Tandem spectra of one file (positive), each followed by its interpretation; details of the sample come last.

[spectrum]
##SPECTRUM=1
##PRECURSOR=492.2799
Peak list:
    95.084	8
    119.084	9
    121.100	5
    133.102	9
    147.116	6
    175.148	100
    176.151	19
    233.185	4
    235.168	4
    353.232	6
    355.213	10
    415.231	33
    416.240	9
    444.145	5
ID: Ion C23H42NO10+, likely [M+NH4]+ of C23H38O10; structure open. Observed at 5.4 min.
Structure candidates for C23H38O10 [M+NH4]+, most likely first: 0.09 (4,6,7,9-tetraacetyloxy-5-propyldecan-2-yl) acetate, CCCC(C(CC(C)OC(C)=O)OC(C)=O)C(OC(C)=O)C(CC(C)OC(C)=O)OC(C)=O; 0.05 CCCC(CC(CC(CC(CC(C)OC(C)=O)OC(C)=O)OC(C)=O)OC(C)=O)OC(C)=O (in silico); 0.86 none of these
Fragment ions: 119.084 C9H11+; 121.100 C9H13+; 133.102 C10H13+; 147.116 C11H15+; 175.148 C13H19+; 353.232 C20H33O5+; 355.213 C22H29NO3+•; 415.231 C21H35O8+ (loss of C2H7NO2)

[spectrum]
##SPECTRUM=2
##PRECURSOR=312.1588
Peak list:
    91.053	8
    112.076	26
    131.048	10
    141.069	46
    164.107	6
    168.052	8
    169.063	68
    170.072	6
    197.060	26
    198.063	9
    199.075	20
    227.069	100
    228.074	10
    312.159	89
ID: Tentatively Piperettine, O=C(C=CC=CC=Cc1ccc2c(c1)OCO2)N1CCCCC1 (C19H21NO3, [M+H]+). This scan alone may not settle the call. Observed at 5.5 min.
Structure candidates for C19H21NO3 [M+H]+, most likely first: 0.59 Piperettine, O=C(C=CC=CC=Cc1ccc2c(c1)OCO2)N1CCCCC1; 0.41 none of these
Fragment ions: 112.076 C6H10NO+; 131.048 C9H7O+; 141.069 C11H9+; 164.107 C10H14NO+; 197.060 C13H9O2+; 199.075 C13H11O2+; 227.069 C14H11O3+ (loss of C5H11N); 312.159 C19H22NO3+ precursor

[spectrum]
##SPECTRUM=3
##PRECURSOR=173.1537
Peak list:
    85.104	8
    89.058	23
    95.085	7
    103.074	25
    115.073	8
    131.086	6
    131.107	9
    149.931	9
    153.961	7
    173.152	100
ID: Tentatively Capric acid, CCCCCCCCCC(=O)O (C10H20O2, [M+H]+). Observed at 5.5 min.
Structure candidates for C10H20O2 [M+H]+, most likely first: 0.53 Capric acid, CCCCCCCCCC(=O)O; 0.20 Methyl nonanoate, CCCCCCCCC(=O)OC; 0.27 none of these
Fragment ions: 95.085 C7H11+ (loss of C3H10O2); 103.074 C5H11O2+ (loss of C5H10); 131.107 C7H15O2+ (loss of C3H6); 173.152 C10H21O2+ precursor

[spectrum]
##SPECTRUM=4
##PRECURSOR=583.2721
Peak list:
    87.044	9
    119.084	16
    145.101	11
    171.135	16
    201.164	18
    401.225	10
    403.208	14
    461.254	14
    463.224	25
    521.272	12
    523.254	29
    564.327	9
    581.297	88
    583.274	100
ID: Ion formula probably C27H44NaO12+. This scan alone may not settle the call. Observed at 5.5 min.

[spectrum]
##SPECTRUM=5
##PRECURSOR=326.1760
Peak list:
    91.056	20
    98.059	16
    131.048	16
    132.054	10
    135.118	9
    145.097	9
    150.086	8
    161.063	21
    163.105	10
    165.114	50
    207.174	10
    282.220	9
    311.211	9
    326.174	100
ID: Ion formula probably C20H24NO3+. This scan alone may not settle the call. Observed at 5.5 min.

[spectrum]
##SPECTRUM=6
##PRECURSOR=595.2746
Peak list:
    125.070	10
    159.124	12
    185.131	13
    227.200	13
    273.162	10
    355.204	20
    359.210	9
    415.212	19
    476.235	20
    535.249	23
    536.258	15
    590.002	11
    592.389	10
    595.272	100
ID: Ion formula probably C28H44NaO12+. This scan alone may not settle the call. Observed at 5.5 min.

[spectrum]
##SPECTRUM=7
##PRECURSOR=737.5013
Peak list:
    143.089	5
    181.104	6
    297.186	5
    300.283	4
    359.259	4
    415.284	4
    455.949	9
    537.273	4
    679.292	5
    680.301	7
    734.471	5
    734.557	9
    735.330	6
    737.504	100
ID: Ion formula probably C36H74NaO13+. Another ion of the same compound would help confirm this. Observed at 5.5 min.

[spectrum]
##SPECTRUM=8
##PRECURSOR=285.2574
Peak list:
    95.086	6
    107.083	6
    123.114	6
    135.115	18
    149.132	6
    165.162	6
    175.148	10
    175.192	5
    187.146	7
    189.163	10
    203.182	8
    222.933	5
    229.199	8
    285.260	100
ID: Fragments with one fitting formula: 149.132 C11H17+, 95.086 C7H11+. Observed at 5.5 min.

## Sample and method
Source: Homo sapiens
Acquired on: maXis
Study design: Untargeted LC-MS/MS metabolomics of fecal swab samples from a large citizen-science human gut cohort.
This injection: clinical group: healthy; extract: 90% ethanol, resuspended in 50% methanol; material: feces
Project: AmericanGut3K dataset
Accession: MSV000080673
